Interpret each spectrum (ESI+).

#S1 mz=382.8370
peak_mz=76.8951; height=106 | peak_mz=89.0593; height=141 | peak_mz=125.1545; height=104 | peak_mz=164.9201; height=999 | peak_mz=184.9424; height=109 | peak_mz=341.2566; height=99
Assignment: Reads as inorganic or metal-containing ion. Observed at 0.3 min. CE 35.

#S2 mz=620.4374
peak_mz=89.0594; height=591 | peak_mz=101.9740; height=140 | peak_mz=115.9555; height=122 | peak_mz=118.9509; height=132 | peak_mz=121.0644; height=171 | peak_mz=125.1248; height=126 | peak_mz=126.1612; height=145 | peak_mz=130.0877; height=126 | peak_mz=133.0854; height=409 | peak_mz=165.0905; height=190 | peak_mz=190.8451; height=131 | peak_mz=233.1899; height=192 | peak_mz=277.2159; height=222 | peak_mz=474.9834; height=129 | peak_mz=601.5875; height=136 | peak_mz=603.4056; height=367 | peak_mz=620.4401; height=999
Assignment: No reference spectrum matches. No confident formula. Low-mass fragments fit 121.0644 C8H9O+, 89.0594 C4H9O2+. Commonly read as 89.0594 (polyethylene glycol unit), though other structures fit. Observed at 0.3 min. CE 35.

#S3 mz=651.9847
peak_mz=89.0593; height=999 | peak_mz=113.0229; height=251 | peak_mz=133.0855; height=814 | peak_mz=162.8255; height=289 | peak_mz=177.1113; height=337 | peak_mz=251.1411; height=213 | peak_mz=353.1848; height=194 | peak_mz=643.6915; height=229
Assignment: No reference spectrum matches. No confident formula. Low-mass fragments fit 113.0229 C5H5O3+, 89.0593 C4H9O2+. Commonly read as 89.0593 (polyethylene glycol unit), though other structures fit. The spectrum may be mixed. Observed at 0.3 min. CE 35.

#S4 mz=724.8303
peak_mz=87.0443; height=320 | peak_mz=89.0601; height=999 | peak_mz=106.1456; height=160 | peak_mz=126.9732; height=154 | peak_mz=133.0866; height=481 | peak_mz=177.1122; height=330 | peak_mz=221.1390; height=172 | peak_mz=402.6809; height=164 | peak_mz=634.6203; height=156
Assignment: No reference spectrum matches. No confident formula. Low-mass fragments fit 89.0601 C4H9O2+, 87.0443 C4H7O2+. Commonly read as 89.0601 (polyethylene glycol unit), though other structures fit. Observed at 0.3 min. CE 35.

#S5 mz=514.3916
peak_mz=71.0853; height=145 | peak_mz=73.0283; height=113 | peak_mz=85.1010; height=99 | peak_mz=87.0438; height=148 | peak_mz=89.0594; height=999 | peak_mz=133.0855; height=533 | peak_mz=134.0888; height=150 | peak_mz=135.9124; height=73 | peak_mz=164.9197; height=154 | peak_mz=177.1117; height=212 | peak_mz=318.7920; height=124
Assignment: C25H56NO9+; most likely C25H52O9 as [M+NH4]+. No structure assigned. This scan alone may not settle the call. The spectrum may be mixed. Observed at 0.3 min. CE 35.
Ranked candidates for C25H52O9 [M+NH4]+: 0.44 CCCCCCCCCOCCOCCOCCOCCOCCOCCOCCOCCO | 0.56 something else

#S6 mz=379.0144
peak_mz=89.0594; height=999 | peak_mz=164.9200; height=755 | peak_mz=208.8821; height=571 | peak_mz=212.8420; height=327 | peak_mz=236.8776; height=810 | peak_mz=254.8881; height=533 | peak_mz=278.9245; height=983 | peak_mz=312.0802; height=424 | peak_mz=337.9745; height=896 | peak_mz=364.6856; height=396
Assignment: Reads as inorganic or metal-containing ion. The spectrum may be mixed. Observed at 0.3 min. CE 35.

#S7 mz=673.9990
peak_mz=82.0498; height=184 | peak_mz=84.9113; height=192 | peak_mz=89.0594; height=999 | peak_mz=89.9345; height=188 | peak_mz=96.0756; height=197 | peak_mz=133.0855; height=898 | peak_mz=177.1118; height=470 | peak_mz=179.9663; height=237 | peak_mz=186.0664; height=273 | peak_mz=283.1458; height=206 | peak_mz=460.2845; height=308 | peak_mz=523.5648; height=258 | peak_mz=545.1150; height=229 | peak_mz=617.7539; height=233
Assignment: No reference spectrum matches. No confident formula. Low-mass fragments fit 89.0594 C4H9O2+. Commonly read as 89.0594 (polyethylene glycol unit), though other structures fit. Observed at 0.3 min. CE 35.

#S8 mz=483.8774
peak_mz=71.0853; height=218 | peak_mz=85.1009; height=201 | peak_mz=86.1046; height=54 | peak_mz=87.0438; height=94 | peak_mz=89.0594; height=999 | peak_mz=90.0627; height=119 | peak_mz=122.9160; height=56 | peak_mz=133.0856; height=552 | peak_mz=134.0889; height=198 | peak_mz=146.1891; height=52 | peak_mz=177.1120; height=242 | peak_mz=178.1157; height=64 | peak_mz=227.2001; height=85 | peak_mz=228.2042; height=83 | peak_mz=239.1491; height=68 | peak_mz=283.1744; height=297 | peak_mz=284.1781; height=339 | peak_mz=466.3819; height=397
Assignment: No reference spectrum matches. No confident formula. Low-mass fragments fit 89.0594 C4H9O2+, 87.0438 C4H7O2+, 85.1009 C6H13+, 71.0853 C5H11+. Commonly read as 89.0594 (polyethylene glycol unit), though other structures fit. The spectrum may be mixed. Observed at 0.3 min. CE 35.

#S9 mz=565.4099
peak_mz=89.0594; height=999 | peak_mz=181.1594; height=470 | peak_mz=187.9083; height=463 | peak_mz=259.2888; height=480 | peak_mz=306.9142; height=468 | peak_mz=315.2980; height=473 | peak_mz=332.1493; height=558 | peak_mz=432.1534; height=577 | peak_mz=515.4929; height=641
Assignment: Best ion formula, uncertain: C33H57O7+. This scan alone may not settle the call. Much of the strong signal is not assigned to this ion. Observed at 0.3 min. CE 35.

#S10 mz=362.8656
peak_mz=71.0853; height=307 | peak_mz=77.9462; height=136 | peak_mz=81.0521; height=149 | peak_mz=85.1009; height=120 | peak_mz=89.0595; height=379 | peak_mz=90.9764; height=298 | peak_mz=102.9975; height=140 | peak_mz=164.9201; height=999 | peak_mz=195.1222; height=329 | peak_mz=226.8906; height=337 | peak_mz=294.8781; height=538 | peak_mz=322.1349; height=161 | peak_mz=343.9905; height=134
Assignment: Reads as inorganic or metal-containing ion. Observed at 0.3 min. CE 35.

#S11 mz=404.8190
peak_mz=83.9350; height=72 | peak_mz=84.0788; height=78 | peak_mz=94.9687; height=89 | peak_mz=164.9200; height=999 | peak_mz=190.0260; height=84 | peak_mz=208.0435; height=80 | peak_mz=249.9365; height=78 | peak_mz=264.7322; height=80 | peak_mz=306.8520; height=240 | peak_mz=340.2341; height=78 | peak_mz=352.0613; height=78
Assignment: Reads as inorganic or metal-containing ion. Observed at 0.4 min. CE 35.

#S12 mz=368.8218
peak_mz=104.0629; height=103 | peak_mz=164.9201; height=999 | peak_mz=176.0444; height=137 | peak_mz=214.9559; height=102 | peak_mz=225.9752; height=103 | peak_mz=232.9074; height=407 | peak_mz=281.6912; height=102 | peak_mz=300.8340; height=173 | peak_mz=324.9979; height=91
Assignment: Reads as inorganic or metal-containing ion. This scan alone may not settle the call. The spectrum may be mixed. Observed at 0.4 min. CE 35.

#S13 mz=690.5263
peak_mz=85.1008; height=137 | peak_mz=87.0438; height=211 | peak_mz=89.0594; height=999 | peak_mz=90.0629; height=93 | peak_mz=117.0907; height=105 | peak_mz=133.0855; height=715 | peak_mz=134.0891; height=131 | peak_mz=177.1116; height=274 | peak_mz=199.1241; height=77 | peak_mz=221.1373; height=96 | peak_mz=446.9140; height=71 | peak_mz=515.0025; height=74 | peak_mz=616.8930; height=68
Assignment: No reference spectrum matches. No confident formula. Low-mass fragments fit 117.0907 C6H13O2+, 89.0594 C4H9O2+, 87.0438 C4H7O2+, 85.1008 C6H13+. Commonly read as 89.0594 (polyethylene glycol unit), though other structures fit. The spectrum may be mixed. Observed at 0.4 min. CE 35.

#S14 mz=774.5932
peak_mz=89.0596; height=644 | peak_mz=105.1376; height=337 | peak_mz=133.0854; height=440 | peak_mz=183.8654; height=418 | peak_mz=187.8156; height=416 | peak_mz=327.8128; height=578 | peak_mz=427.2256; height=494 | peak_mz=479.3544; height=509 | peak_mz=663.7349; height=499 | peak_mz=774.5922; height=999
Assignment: Best ion formula, uncertain: C39H84NO13+. This scan alone may not settle the call. Observed at 0.4 min. CE 35.

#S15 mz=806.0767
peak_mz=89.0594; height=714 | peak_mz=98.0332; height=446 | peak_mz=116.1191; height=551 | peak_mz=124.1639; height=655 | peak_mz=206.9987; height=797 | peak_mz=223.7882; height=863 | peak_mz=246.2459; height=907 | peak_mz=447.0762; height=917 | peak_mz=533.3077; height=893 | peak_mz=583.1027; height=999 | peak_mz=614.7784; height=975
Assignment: Tentatively Coenzyme a, CC(C)(COP(=O)(O)OP(=O)(O)OCC1OC(n2cnc3c(N)ncnc32)C(O)C1OP(=O)(O)O)C(O)C(=O)NCCC(=O)NCCS (C21H36N7O16P3S, [M+K]+). The spectrum may be mixed. Observed at 0.4 min. CE 35.

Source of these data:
Species: Homo sapiens
Instrument: Obitrap ID-X Tribrid
Study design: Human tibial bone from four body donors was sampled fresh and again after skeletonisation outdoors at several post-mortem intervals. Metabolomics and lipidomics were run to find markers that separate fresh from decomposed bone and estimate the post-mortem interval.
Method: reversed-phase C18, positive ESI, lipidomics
Decomposition stage: Skeletonised
Material: tibial bone
Time: 219 days post-mortem
Clinical group: deceased body donor
Title: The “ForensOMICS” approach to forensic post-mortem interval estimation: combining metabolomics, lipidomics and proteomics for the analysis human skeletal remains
